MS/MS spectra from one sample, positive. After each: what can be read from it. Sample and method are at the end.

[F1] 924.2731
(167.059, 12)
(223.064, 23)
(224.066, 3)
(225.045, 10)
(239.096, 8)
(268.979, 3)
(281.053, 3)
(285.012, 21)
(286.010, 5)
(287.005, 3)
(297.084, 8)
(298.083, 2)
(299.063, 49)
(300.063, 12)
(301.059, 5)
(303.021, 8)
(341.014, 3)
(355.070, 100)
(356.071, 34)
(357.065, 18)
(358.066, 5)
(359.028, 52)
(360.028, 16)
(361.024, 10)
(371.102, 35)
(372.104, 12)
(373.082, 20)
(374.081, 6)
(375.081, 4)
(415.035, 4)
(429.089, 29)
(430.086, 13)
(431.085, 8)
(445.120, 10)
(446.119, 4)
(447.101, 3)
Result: Reads as siloxane background ion. tR 594 s.

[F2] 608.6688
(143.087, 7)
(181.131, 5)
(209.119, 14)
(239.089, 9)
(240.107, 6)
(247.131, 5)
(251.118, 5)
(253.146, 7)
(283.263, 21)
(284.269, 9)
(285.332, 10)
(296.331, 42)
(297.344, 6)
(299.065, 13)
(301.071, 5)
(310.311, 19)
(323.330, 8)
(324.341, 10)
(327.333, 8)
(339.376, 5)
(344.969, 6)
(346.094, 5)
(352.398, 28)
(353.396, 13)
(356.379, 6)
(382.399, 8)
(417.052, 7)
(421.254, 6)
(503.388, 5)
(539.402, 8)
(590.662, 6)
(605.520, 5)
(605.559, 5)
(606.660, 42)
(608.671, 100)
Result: Tentative composition C41H86NO+. tR 602 s.

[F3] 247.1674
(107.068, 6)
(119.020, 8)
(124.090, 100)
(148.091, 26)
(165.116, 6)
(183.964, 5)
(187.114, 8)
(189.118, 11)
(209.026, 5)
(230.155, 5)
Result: Composition C12H19N6+; not identified further. A better scan would help confirm this. Much of the strong signal is not assigned to this ion. tR 610 s.

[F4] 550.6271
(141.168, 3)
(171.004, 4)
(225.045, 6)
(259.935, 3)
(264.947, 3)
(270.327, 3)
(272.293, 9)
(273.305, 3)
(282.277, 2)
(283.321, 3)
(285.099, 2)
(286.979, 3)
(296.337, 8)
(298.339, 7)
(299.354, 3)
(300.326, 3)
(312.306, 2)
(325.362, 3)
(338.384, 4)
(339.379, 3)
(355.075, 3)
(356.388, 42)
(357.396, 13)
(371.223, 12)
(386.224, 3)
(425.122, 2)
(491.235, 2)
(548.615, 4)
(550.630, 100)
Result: Tentative composition C38H80N+. tR 612 s.

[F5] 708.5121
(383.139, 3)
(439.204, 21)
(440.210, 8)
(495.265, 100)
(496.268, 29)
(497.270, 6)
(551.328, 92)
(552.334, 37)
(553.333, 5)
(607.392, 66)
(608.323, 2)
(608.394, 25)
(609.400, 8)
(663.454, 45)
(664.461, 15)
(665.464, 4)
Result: Candidate ion formulas, none certain: C37H75NO9P+, score 0.13. tR 614 s.

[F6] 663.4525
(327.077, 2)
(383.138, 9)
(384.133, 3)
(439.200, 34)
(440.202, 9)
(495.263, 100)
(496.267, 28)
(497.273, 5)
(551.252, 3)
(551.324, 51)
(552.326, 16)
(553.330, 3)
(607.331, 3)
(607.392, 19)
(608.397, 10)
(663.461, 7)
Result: Tentative composition C42H64O4P+. Another ion of the same compound would help confirm this. tR 614 s.

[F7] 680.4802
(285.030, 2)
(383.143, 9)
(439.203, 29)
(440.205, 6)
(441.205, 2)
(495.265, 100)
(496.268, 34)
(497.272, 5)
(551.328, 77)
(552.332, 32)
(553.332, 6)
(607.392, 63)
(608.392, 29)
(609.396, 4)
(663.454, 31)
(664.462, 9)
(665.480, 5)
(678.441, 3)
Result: Tentative composition C42H67NO4P+. Likely class: Organic phosphoric acids and derivatives. tR 614 s.
Peak assignments: 663.454 C42H64O4P+ (loss of NH3); 608.392 C37H55NO4P+ (loss of C5H12); 607.392 C38H56O4P+ (loss of C4H11N); 551.328 C34H48O4P+; 495.265 C30H40O4P+; 439.203 C26H32O4P+; 383.143 C22H24O4P+

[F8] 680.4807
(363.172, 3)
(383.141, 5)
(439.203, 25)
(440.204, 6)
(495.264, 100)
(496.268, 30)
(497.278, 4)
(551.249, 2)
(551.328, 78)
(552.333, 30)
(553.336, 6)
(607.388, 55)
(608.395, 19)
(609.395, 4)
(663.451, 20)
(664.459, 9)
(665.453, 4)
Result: Tentative composition C42H67NO4P+. A better scan would help confirm this. tR 616 s.

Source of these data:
Mass spectrometer: impact
Run type: blank
Project: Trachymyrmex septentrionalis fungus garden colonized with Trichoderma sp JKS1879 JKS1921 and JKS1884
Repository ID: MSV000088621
